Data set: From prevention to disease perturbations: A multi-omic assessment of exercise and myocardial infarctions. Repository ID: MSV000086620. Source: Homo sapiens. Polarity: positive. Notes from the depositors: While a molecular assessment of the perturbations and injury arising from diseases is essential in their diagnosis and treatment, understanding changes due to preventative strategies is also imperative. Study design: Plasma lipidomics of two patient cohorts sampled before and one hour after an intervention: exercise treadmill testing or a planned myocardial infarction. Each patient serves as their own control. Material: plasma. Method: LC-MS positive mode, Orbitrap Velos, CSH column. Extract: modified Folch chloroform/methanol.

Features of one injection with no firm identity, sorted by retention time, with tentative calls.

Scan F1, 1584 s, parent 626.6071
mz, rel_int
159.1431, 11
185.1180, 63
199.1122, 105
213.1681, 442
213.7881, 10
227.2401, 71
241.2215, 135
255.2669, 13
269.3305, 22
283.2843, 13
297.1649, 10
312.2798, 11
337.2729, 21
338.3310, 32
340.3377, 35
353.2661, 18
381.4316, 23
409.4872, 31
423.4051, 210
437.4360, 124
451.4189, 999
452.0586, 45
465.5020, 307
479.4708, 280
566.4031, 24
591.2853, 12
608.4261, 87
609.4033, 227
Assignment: Ion formula C39H80NO4+; adduct and structure open. This scan alone may not settle the call. Much of the strong signal is not assigned to this ion.

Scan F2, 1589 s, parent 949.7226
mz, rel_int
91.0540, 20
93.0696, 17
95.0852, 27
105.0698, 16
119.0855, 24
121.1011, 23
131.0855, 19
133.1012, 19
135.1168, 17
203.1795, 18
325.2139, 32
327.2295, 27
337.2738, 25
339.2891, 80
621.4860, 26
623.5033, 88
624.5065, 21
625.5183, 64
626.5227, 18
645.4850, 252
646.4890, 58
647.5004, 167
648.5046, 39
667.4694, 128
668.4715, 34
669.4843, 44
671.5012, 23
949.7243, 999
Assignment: Ion formula probably C61H98NaO6+.
Fragment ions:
- m/z 91.0540 C7H7+
- m/z 93.0696 C7H9+
- m/z 95.0852 C7H11+
- m/z 105.0698 C8H9+
- m/z 119.0855 C9H11+
- m/z 121.1011 C9H13+
- m/z 131.0855 C10H11+
- m/z 133.1012 C10H13+
- m/z 135.1168 C10H15+
- m/z 203.1795 C15H23+
- m/z 325.2139 C20H30NaO2+
- m/z 327.2295 C20H32NaO2+
- m/z 337.2738 C21H37O3+
- m/z 339.2891 C21H39O3+
- m/z 645.4850 C41H66NaO4+
- m/z 647.5004 C41H68NaO4+
- m/z 669.4843 C43H66NaO4+
- m/z 949.7243 precursor

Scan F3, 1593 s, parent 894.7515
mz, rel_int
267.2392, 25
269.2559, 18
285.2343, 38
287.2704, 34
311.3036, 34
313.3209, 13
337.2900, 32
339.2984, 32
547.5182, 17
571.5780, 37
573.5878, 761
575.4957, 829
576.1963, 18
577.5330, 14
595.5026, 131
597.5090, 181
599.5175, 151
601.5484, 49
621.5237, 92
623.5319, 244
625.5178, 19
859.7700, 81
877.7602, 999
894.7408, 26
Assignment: Ion formula C57H100NO6+; adduct and structure open. This scan alone may not settle the call.

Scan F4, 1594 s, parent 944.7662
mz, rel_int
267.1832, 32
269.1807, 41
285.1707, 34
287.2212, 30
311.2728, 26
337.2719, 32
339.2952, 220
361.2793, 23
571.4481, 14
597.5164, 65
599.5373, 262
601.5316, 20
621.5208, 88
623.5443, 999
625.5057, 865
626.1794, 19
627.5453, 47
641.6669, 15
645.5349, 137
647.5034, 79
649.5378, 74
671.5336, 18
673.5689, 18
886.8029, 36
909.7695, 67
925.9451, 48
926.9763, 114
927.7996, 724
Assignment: Ion formula probably C61H102NO6+.
Fragment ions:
- m/z 599.5373 C40H71O3+
- m/z 623.5443 C45H69N+•
- m/z 625.5057 C40H67NO4+•
- m/z 645.5349 C40H71NO5+•
- m/z 647.5034 C43H67O4+
- m/z 649.5378 C40H73O6+

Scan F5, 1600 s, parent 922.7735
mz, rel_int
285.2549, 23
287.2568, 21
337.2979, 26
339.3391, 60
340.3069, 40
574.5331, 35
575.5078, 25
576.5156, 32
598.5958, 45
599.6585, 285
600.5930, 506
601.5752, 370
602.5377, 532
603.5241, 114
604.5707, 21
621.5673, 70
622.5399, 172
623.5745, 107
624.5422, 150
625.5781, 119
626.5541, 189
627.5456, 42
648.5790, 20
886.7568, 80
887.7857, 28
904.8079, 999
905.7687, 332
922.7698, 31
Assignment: Ion formula probably C59H102NO6+. The selected precursor is its M+2 isotope peak.

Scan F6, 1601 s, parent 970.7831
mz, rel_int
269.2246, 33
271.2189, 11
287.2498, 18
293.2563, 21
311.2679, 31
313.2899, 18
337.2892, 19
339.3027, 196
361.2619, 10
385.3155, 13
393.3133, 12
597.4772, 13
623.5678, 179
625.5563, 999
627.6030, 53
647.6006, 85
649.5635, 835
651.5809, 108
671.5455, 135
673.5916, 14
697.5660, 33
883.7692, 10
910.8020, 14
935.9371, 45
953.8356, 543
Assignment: Ion formula probably C63H104NO6+. This scan alone may not settle the call.
Fragment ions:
- m/z 625.5563 C42H73O3+
- m/z 649.5635 C40H75NO5+•

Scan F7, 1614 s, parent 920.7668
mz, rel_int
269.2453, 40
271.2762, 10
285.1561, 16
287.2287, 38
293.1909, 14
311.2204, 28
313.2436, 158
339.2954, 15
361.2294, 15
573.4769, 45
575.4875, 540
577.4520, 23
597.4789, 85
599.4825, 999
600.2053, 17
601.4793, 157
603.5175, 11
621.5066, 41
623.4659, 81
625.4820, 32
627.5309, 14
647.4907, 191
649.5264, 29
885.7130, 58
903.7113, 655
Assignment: Ion formula probably C59H102NO6+. Much of the strong signal is not assigned to this ion.

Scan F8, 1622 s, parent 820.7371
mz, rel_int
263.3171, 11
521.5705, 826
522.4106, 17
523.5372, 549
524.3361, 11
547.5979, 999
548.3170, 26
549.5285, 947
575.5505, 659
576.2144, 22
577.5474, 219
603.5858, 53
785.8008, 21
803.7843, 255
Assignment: Ion formula C51H98NO6+; adduct and structure open. This scan alone may not settle the call.

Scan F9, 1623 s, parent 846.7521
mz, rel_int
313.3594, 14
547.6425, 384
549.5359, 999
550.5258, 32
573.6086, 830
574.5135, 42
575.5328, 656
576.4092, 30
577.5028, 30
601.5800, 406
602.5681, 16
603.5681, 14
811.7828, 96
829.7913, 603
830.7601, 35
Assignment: Ion formula C53H100NO6+; adduct and structure open. This scan alone may not settle the call.

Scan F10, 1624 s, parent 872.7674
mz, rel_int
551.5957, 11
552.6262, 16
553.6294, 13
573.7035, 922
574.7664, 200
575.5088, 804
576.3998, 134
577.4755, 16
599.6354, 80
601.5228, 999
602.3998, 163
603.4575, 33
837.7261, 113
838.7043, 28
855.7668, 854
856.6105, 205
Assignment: Ion formula C55H102NO6+; adduct and structure open.

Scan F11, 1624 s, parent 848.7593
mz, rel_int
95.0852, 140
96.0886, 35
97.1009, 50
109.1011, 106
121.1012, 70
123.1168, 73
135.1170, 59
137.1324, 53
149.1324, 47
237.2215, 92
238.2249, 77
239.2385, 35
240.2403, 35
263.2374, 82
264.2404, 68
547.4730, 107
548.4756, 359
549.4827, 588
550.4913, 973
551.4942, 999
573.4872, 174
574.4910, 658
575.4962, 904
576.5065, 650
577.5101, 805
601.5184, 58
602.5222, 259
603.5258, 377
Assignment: Ion formula C53H100NO6+; adduct and structure open. The selected precursor is its M+2 isotope peak.

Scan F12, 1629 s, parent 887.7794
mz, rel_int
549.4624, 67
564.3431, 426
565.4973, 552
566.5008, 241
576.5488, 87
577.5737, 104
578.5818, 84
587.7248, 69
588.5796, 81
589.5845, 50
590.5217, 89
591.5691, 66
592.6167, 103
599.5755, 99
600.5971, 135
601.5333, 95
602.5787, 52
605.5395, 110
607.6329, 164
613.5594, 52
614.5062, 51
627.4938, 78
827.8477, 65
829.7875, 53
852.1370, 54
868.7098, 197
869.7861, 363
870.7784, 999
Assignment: Ion formula probably C55H103N2O6+. This ion alone may not settle the call.

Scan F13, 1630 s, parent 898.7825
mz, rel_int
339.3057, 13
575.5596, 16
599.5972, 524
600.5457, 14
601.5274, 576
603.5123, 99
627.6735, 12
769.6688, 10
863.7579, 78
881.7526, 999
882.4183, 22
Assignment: Ion formula C57H104NO6+; adduct and structure open. Likely class: Glycerolipids. This scan alone may not settle the call.
Fragment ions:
- m/z 599.5972 C38H79O4+

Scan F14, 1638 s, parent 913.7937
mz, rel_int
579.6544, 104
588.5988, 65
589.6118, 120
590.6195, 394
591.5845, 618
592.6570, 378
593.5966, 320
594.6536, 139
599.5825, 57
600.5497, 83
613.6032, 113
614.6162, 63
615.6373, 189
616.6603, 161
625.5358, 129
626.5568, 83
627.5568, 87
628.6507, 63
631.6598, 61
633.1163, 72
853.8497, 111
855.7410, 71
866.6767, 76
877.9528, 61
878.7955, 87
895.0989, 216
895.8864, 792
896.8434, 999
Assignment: Ion formula probably C57H105N2O6+. This ion alone may not settle the call.

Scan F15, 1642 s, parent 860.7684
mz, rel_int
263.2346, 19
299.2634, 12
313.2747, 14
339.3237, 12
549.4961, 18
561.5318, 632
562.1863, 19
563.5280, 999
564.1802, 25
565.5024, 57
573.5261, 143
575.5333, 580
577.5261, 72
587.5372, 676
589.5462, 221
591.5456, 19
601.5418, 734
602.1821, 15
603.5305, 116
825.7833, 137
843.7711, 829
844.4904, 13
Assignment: Ion formula C54H102NO6+; adduct and structure open.

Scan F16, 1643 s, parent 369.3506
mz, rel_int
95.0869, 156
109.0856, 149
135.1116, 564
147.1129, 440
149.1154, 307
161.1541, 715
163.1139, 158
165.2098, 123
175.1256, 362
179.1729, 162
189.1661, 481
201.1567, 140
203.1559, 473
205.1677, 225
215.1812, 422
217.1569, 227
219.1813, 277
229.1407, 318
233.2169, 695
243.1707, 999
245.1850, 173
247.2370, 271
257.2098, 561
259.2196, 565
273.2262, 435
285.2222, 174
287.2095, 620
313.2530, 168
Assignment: Ion formula probably C27H45+. This scan alone may not settle the call. Much of the strong signal is not assigned to this ion.

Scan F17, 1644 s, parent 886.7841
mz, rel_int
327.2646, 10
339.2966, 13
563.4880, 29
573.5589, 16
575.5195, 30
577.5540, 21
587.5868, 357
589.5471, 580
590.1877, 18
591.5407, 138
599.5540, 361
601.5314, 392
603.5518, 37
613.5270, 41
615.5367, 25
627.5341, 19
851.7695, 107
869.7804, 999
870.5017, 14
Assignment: Ion formula C56H104NO6+; adduct and structure open. This scan alone may not settle the call.

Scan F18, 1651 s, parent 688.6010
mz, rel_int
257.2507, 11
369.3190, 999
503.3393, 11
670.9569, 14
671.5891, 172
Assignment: Ion formula probably C47H78NO2+. This scan alone may not settle the call. Much of the strong signal is not assigned to this ion.

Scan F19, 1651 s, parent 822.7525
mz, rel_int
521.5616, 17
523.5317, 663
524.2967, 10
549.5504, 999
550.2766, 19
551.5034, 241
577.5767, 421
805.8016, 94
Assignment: Ion formula probably C51H100NO6+. This scan alone may not settle the call.
